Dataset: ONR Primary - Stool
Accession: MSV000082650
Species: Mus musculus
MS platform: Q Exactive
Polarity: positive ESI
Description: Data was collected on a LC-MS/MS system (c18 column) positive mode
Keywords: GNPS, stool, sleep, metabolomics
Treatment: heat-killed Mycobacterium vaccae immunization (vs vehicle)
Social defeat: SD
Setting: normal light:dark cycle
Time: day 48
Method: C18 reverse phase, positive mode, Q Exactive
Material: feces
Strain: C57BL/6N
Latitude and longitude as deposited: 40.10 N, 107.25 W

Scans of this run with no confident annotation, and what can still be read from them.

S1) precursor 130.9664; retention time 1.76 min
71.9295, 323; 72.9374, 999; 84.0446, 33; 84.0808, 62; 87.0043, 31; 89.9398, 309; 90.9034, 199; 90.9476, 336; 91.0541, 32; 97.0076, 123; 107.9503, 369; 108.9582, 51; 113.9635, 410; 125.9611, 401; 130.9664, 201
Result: Likely inorganic or metal-containing ion. Confidence 0.80.

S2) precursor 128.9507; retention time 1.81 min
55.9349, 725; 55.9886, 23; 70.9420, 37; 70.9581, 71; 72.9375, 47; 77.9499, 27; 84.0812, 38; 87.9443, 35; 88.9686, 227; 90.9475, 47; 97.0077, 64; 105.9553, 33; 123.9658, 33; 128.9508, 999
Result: Likely inorganic or metal-containing ion. Confidence 0.80.

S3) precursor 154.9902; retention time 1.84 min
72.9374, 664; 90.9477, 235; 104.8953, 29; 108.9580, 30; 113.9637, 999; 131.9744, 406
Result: Likely inorganic or metal-containing ion. Confidence 0.80.

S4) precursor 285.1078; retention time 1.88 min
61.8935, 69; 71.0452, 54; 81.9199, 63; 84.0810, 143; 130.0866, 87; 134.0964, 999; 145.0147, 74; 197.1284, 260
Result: Candidate ion formulas, none certain: C12H17N2O6+ 0.75. The first would be C12H16N2O6 as [M+H]+. Assuming C12H17N2O6+: assigned ions: 197.1284 C10H17N2O2+, 134.0964 C9H12N+, 130.0866 C6H12NO2+, 84.0810 C5H10N+.

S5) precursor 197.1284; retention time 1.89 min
84.0808, 281 C5H10N+; 90.8892, 35; 122.8950, 33; 130.0859, 152 C6H12NO2+; 134.0964, 999 C9H12N+; 135.1004, 40; 149.8218, 36; 163.0588, 32; 197.1289, 155 precursor
Result: Likely alpha-Amino-1H-pyrrole-1-hexanoic acid, NC(CCCCn1cccc1)C(=O)O (C10H16N2O2, [M+H]+). Confidence 0.71.
Chance of each structure for C10H16N2O2 [M+H]+: alpha-Amino-1H-pyrrole-1-hexanoic acid, NC(CCCCn1cccc1)C(=O)O: 0.71 | other: 0.29

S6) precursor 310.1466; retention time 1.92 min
91.9139, 33; 100.0216, 145 C4H6NS+; 130.8340, 28; 146.0270, 629 C5H8NO2S+; 148.1008, 31; 153.9047, 33; 310.1469, 999 precursor
Result: Tentative composition C16H24NO3S+. A better scan would help confirm this. Confidence 0.73.

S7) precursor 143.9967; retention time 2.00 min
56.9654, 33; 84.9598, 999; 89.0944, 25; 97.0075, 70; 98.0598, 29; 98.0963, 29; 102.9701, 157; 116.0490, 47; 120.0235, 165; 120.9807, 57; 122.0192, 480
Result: Likely inorganic or metal-containing ion. A better scan would help confirm this. Confidence 0.78.

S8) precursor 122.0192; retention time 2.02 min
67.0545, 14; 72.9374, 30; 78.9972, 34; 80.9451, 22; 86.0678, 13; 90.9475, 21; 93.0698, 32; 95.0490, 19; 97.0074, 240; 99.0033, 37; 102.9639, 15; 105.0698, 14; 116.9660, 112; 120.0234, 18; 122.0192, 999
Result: No confident match or formula.

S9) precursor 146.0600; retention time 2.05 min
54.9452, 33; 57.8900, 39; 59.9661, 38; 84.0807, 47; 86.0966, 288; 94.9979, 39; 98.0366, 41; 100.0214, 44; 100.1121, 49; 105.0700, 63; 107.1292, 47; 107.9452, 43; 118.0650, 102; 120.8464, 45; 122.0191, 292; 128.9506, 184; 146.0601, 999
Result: Tentative composition C9H8NO+.

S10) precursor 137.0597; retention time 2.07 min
60.0776, 30; 81.0702, 51 C6H9+; 91.0542, 756 C7H7+; 96.0444, 133; 109.0645, 64 C7H9O+; 114.9709, 85; 119.0493, 602 C8H7O+; 137.0598, 999 precursor
Result: Tentatively Phenylacetic acid, O=C(O)Cc1ccccc1 (C8H8O2, [M+H]+). Confidence 0.62.
Chance of each structure for C8H8O2 [M+H]+: Phenylacetic acid, O=C(O)Cc1ccccc1: 0.62 | 2'-Hydroxyacetophenone, CC(=O)c1ccccc1O: 0.03 | other: 0.35

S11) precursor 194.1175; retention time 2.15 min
58.0656, 180 C3H8N+; 91.9125, 28; 107.0493, 29 C7H7O+; 123.0922, 21; 135.0440, 652 C8H7O2+; 194.1175, 999 precursor
Result: Tentatively (4-carboxyphenyl)methyl-trimethylazanium, C[N+](C)(C)Cc1ccc(C(=O)O)cc1 (C11H16NO2, [M]+). Confidence 0.58.
Chance of each structure for C11H16NO2 [M]+: (4-carboxyphenyl)methyl-trimethylazanium, C[N+](C)(C)Cc1ccc(C(=O)O)cc1: 0.58 | (3-carboxyphenyl)methyl-trimethylazanium, C[N+](C)(C)Cc1cccc(C(=O)O)c1: 0.06 | other: 0.36

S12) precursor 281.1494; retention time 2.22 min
51.0306, 51; 118.8750, 72; 147.0917, 375 C9H11N2+; 187.7908, 88; 281.1497, 999 precursor
Result: Tentative composition C14H21N2O4+. A better scan would help confirm this. Confidence 0.74.

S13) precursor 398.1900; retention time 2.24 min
95.9470, 40; 110.0712, 72 C5H8N3+; 299.1366, 52; 316.1661, 105 C17H22N3O3+; 334.1762, 217 C17H24N3O4+; 339.4002, 52; 352.1866, 737 C17H26N3O5+; 353.1913, 52; 398.1907, 999 precursor
Result: Tentative composition C18H28N3O7+. Confidence 0.64.

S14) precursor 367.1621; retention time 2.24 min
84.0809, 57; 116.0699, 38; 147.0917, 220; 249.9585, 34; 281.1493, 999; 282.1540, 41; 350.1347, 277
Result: By mass alone: 147.0917 C9H11N2+, 84.0809 C5H10N+. Candidate ion formulas, none certain: C16H23N4O6+ 0.29.

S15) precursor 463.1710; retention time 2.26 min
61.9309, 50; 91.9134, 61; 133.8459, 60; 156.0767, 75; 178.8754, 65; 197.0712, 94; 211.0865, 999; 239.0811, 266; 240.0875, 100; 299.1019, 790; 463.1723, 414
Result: Candidate ion formulas, none certain: C22H27N2O9+ 0.66. The first would be C22H26N2O9 as [M+H]+. Assuming C22H27N2O9+: assigned ions: 299.1019 C16H15N2O4+, 240.0875 C11H14NO5+, 239.0811 C14H11N2O2+, 211.0865 C13H11N2O+, 197.0712 C12H9N2O+.

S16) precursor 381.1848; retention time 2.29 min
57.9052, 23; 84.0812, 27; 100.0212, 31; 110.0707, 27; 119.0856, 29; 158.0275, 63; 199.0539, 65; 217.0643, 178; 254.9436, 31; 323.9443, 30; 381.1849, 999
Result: By mass alone: 119.0856 C9H11+, 110.0707 C5H8N3+, 84.0812 C5H10N+. Candidate ion formulas, none certain: C19H29N2O4S+ 0.16.

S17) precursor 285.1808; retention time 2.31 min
70.1028, 26; 101.0599, 136 C5H9O2+; 108.0810, 59 C7H10N+; 120.9222, 34; 168.1017, 122 C9H14NO2+; 267.1127, 75; 285.1804, 999 precursor
Result: Ion formula C14H25N2O4+; adduct and structure open. A better scan would help confirm this. Confidence 0.93.

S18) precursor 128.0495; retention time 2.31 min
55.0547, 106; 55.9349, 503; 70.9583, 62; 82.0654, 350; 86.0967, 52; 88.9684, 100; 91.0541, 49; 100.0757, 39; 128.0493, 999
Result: Ion formula C9H6N+; adduct and structure open. Another ion of the same compound would help confirm this.

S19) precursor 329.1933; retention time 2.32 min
81.9407, 62; 120.9465, 58; 123.0442, 243 C7H7O2+; 329.1932, 999 precursor
Result: Tentatively CCCCCCCCCOC1OC(CO)C(O)C(O)C1O or a related isomer (C15H30O6, [M+Na]+). Confidence 0.53.

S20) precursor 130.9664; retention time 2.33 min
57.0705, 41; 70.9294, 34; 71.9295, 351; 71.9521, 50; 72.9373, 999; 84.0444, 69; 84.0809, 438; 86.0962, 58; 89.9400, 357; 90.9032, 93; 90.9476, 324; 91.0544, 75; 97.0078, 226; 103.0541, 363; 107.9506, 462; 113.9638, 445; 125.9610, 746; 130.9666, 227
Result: Likely inorganic or metal-containing ion. Confidence 0.80.

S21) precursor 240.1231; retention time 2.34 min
73.0081, 16; 126.0550, 119 C6H8NO2+; 139.8227, 21; 194.1176, 813 C11H16NO2+; 201.8220, 22; 202.8046, 23; 240.1231, 999 precursor
Result: Likely formula C12H17NO4 ([M+H]+, ion C12H18NO4+). Class: Carboxylic acids and derivatives. Confidence 0.80.
Chance of each structure for C12H17NO4 [M+H]+: CCC(C(=O)O)N1C(=O)C2CCCCC2C1=O: 0.24 | other: 0.76

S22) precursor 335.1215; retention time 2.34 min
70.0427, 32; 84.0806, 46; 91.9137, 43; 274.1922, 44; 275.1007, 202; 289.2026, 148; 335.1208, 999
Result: Likely metal adduct ion. Confidence 0.67.

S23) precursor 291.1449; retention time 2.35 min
70.0654, 999 C4H8N+; 112.0870, 556 C5H10N3+; 291.1449, 110 precursor
Result: Tentative composition C14H19N4O3+. A better scan would help confirm this. Confidence 0.70.

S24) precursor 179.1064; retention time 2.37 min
55.0547, 95 C4H7+; 80.0495, 289; 83.0491, 68 C5H7O+; 91.0542, 26 C7H7+; 93.0700, 22 C7H9+; 95.0852, 29 C7H11+; 101.0598, 156 C5H9O2+; 119.0492, 24 C8H7O+; 119.0854, 26 C9H11+; 123.0440, 25 C7H7O2+; 133.1009, 73 C10H13+; 137.0596, 26 C8H9O2+; 151.0748, 19 C9H11O2+; 161.0967, 31 C11H13O+; 161.1324, 34; 179.1066, 999 precursor
Result: Ion formula C11H15O2+; adduct and structure open. Confidence 0.99.

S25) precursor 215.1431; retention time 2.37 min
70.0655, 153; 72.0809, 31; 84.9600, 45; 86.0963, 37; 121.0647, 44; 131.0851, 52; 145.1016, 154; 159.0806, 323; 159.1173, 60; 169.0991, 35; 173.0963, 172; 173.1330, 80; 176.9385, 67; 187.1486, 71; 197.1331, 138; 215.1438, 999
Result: Mass differences fit H2O to 197.1331, C2H2O to 173.1330, C3H6 to 173.0963, C4H8 to 159.0806. By mass alone: 173.1330 C13H17+, 159.1173 C12H15+, 145.1016 C11H13+, 131.0851 C10H11+, 121.0647 C8H9O+.
